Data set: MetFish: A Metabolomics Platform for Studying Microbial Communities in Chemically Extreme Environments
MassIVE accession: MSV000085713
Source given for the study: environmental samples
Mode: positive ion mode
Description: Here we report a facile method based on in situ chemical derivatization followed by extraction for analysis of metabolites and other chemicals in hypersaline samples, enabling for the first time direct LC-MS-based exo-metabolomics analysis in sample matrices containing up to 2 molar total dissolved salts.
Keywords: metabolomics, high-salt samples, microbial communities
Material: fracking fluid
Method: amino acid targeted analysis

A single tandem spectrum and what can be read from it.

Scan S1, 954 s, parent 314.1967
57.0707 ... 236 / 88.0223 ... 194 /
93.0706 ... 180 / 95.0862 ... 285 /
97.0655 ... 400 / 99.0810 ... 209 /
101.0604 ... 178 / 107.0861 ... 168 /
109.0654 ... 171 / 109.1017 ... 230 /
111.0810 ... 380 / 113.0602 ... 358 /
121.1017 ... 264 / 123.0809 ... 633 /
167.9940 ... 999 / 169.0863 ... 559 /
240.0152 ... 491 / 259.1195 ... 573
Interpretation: Ion formula probably C16H28NO5+.
Peak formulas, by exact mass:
- m/z 57.0707 C4H9+
- m/z 93.0706 C7H9+
- m/z 95.0862 C7H11+
- m/z 97.0655 C6H9O+
- m/z 99.0810 C6H11O+
- m/z 101.0604 C5H9O2+
- m/z 107.0861 C8H11+
- m/z 109.0654 C7H9O+
- m/z 109.1017 C8H13+
- m/z 111.0810 C7H11O+
- m/z 113.0602 C6H9O2+
- m/z 121.1017 C9H13+
- m/z 123.0809 C8H11O+
- m/z 169.0863 C9H13O3+
